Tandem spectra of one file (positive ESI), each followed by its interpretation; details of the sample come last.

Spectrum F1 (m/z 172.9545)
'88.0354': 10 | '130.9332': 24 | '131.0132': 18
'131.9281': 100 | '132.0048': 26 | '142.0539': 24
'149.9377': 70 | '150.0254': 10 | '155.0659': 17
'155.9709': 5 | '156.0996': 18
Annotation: Likely inorganic or metal-containing ion. A better scan would help confirm this. (p = 0.77). RT = 5.4 min

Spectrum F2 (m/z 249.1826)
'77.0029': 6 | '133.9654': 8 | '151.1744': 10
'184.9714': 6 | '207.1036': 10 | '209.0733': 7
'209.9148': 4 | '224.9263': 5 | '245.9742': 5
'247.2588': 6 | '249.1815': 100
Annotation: Tentative composition C14H26NaO2+. Another ion of the same compound would help confirm this. RT = 5.1 min

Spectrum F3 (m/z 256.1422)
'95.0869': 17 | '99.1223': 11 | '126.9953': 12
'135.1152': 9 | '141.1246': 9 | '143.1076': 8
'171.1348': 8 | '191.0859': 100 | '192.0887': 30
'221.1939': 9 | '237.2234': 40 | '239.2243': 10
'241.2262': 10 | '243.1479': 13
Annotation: Tentative composition C17H19O2+. The selected precursor is its M+1 isotope peak. RT = 5.7 min

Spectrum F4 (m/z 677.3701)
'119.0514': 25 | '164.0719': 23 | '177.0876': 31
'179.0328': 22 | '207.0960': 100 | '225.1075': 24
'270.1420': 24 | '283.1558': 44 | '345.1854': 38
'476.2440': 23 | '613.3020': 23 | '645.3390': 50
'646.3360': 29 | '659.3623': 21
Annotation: Ranked ion formulas (unconfirmed): C32H57N2O11S+, score 0.16. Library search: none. RT = 4.5 min

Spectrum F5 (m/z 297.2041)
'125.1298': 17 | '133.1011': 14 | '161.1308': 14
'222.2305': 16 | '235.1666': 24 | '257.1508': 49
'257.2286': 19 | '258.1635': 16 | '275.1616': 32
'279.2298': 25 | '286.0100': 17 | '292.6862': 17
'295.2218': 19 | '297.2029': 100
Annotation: Ion formula C15H30NaO4+; adduct and structure open. Another ion of the same compound would help confirm this. Much of the strong signal is not assigned to this ion. RT = 5.8 min

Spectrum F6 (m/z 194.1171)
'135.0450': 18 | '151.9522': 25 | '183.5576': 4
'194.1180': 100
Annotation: Ion formula C11H16NO2+; adduct and structure open. A better scan would help confirm this. RT = 6.3 min

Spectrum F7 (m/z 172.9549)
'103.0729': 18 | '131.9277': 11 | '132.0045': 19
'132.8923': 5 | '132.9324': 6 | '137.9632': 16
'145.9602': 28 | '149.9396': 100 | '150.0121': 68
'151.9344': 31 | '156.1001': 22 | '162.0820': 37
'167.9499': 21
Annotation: Likely inorganic or metal-containing ion. A better scan would help confirm this. (p = 0.78). RT = 5.0 min

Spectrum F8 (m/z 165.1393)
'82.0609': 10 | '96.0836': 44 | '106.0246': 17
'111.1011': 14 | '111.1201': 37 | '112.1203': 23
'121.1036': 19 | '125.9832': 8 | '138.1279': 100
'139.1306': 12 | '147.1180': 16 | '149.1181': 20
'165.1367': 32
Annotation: Ion formula C10H17N2+; adduct and structure open. A better scan would help confirm this. Much of the strong signal is not assigned to this ion. RT = 4.2 min

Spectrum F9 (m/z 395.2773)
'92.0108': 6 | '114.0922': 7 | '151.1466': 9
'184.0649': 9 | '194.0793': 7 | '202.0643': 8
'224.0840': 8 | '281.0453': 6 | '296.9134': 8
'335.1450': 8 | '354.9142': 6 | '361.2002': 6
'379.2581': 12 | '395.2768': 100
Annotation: Ion formula C21H40NaO5+; adduct and structure open. Another ion of the same compound would help confirm this. RT = 6.3 min

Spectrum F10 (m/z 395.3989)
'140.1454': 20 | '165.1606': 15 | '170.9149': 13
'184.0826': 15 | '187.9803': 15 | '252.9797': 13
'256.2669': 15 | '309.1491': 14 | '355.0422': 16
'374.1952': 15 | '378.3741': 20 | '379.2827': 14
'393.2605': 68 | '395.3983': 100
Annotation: Tentative composition C25H51N2O+. A better scan would help confirm this. Much of the strong signal is not assigned to this ion. RT = 5.9 min

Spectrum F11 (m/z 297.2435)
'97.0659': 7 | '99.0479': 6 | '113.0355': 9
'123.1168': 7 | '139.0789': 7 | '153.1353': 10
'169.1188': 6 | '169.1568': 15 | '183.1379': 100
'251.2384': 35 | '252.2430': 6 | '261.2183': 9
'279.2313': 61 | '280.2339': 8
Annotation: Likely formula C18H32O3 ([M+H]+, ion C18H33O3+). (p = 0.85). RT = 6.3 min.
Peak formulas, by exact mass: m/z 279.2313 C18H31O2+ (loss of H2O); m/z 251.2384 C17H31O+ (loss of CH2O2); m/z 183.1379 C11H19O2+; m/z 123.1168 C9H15+

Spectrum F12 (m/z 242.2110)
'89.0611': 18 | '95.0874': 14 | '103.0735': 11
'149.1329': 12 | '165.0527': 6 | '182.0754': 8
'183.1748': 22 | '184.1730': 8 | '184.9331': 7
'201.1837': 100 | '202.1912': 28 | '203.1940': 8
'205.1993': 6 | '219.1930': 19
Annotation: Tentative composition C14H28NO2+. A better scan would help confirm this. (p = 0.79). RT = 6.2 min.
Peak formulas, by exact mass: m/z 201.1837 C12H25O2+ (loss of C2H3N); m/z 183.1748 C12H23O+ (loss of C2H5NO); m/z 149.1329 C11H17+ (loss of C3H11NO2)

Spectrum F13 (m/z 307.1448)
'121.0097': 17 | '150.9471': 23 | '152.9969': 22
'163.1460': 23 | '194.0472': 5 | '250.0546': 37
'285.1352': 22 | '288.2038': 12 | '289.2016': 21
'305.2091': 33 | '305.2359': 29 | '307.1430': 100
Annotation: Tentative composition C15H25NaO3P+. Another ion of the same compound would help confirm this. Much of the strong signal is not assigned to this ion. RT = 5.9 min

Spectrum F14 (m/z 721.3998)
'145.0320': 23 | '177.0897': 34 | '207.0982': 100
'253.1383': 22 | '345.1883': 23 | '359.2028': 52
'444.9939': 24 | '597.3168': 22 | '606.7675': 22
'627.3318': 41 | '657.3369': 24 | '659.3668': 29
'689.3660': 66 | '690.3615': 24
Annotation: Tentative composition C43H53N4O6+. A better scan would help confirm this. (p = 0.71). RT = 4.9 min.
Peak formulas, by exact mass: m/z 689.3660 C42H49N4O5+ (loss of CH4O); m/z 659.3668 C42H49N3O4+•; m/z 627.3318 C40H43N4O3+ (loss of C3H10O3); m/z 597.3168 C38H45O6+; m/z 359.2028 C25H27O2+; m/z 345.1883 C15H27N3O6+•; m/z 253.1383 C9H21N2O6+; m/z 207.0982 C7H15N2O5+

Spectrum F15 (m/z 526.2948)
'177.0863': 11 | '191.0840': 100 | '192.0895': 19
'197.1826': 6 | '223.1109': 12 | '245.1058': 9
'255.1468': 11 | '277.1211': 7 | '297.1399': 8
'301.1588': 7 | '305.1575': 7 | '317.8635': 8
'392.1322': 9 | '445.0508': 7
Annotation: Tentative composition C34H40NO4+. Another ion of the same compound would help confirm this. RT = 5.7 min

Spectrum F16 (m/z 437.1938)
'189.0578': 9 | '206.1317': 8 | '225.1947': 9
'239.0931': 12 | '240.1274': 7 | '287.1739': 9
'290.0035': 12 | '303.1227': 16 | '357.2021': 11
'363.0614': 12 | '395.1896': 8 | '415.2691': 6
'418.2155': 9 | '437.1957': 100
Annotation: Ion formula C24H30NaO6+; adduct and structure open. Another ion of the same compound would help confirm this. RT = 5.2 min

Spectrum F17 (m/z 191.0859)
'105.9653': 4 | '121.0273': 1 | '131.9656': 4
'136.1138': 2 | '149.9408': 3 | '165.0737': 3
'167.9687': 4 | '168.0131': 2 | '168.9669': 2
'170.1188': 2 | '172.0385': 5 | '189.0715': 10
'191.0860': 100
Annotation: Ion formula C15H11+; adduct and structure open. A better scan would help confirm this. RT = 5.7 min

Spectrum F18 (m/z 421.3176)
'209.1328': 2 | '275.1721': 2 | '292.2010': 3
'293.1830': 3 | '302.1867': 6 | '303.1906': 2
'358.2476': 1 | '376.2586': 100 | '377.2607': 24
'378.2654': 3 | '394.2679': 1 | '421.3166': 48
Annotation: Mass differences fit C2H7N to 376.2586. Ranked ion formulas (unconfirmed): C23H41N4O3+, score 0.16. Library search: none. RT = 4.9 min

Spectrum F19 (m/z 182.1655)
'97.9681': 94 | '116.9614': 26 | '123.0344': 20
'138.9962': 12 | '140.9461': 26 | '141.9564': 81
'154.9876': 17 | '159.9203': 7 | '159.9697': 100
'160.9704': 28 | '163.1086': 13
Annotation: Tentative composition C10H20N3+. Another ion of the same compound would help confirm this. Much of the strong signal is not assigned to this ion. RT = 4.2 min

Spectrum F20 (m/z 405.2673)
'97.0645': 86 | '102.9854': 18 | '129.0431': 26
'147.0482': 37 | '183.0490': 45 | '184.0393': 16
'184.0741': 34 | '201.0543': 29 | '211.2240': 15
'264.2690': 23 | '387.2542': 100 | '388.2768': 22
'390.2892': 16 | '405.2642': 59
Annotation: Mass differences fit H2O to 387.2542. No formula scored well. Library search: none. RT = 6.4 min

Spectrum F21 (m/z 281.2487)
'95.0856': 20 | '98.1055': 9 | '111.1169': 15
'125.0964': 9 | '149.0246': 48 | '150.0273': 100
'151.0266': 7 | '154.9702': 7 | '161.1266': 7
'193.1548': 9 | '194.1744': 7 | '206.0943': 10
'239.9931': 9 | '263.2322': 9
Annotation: Tentative composition C18H33O2+. A better scan would help confirm this. Much of the strong signal is not assigned to this ion. RT = 6.1 min

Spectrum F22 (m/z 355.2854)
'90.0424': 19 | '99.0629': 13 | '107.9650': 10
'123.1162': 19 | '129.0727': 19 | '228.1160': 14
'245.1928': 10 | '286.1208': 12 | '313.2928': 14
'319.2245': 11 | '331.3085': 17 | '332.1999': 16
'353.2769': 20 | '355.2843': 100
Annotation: Tentative composition C21H39O4+. A better scan would help confirm this. RT = 6.3 min

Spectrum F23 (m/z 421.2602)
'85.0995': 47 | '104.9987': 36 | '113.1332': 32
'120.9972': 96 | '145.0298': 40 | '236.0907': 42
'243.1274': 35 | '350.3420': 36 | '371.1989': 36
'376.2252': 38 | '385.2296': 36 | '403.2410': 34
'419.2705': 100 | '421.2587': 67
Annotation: Low-mass fragments fit 113.1332 C8H17+. No formula scored well. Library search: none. RT = 6.4 min

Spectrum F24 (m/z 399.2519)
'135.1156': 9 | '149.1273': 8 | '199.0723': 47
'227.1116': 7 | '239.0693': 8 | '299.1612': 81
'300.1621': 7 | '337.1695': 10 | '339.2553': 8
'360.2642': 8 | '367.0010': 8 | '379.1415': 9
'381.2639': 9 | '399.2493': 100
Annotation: [M+H]+ of C18H39O7P; a weak lead is Tri(butoxyethyl)phosphate, CCCCOCCOP(=O)(OCCOCCCC)OCCOCCCC or something close to it. (p = 0.52). RT = 6.0 min.
Candidates for C18H39O7P [M+H]+, with the chance of each: Tri(butoxyethyl)phosphate, CCCCOCCOP(=O)(OCCOCCCC)OCCOCCCC, p=62%; tris[1-(2-methylpropoxy)ethyl] phosphate, CC(C)COC(C)OP(=O)(OC(C)OCC(C)C)OC(C)OCC(C)C, p=10%; tris(1-propoxypropyl) phosphate, CCCOC(CC)OP(=O)(OC(CC)OCCC)OC(CC)OCCC, p=6%; other, p=22%
Peak formulas, by exact mass: m/z 399.2493 C18H40O7P+ (precursor); m/z 299.1612 C12H28O6P+; m/z 199.0723 C6H16O5P+

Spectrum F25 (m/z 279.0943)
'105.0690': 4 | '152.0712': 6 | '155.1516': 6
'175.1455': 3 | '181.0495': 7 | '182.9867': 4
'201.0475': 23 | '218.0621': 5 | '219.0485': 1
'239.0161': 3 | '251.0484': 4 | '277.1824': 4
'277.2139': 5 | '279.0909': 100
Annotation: Likely Triphenylphosphine oxide, O=P(c1ccccc1)(c1ccccc1)c1ccccc1 (C18H15OP, [M+H]+). RT = 4.5 min

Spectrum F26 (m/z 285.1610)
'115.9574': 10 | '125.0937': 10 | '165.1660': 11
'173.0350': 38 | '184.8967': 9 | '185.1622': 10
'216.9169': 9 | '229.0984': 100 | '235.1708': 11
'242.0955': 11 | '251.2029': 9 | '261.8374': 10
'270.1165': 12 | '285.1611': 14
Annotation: Tentative composition C15H26O3P+. A better scan would help confirm this. (p = 0.72). RT = 5.9 min.
Peak formulas, by exact mass: m/z 285.1611 C15H26O3P+ (precursor); m/z 229.0984 C11H18O3P+ (loss of C4H8); m/z 173.0350 C7H10O3P+

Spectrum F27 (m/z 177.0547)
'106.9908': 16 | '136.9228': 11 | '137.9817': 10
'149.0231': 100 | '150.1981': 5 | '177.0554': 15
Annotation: Likely formula C10H8O3 ([M+H]+, ion C10H9O3+). (p = 0.89). RT = 4.6 min.
Candidates, with the chance of each: Monoethyl phthalate, CCOC(=O)c1ccccc1C(=O)O as [M+H-H2O]+, p=18%; 4-(1,3-dioxol-2-yl)benzaldehyde, O=Cc1ccc(C2OC=CO2)cc1 as [M+H]+, p=8%; other, p=74%
Peak formulas, by exact mass: m/z 177.0554 C10H9O3+ (precursor); m/z 149.0231 C8H5O3+ (loss of C2H4)

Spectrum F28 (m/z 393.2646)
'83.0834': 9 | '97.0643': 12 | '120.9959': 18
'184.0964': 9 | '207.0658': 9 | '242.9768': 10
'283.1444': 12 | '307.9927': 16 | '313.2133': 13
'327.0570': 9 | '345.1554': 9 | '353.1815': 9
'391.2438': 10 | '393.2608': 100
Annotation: Tentative composition C21H38NaO5+. Another ion of the same compound would help confirm this. RT = 6.0 min

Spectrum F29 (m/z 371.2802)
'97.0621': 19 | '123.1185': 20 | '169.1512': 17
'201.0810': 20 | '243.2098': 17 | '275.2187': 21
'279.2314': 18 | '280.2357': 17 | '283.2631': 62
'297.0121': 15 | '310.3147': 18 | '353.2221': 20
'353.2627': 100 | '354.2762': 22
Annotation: Tentative composition C21H39O5+. Much of the strong signal is not assigned to this ion. RT = 6.0 min

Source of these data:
Sample origin: Homo sapiens
Acquired on: maXis
This injection: clinical group: severe dental caries; dentition stage: Mixed; extract: methanol-water (4:1); material: saliva; method: C18 reverse phase, ESI positive, maXis
Project: Children Saliva
Keywords: Saliva Childhood Caries Health
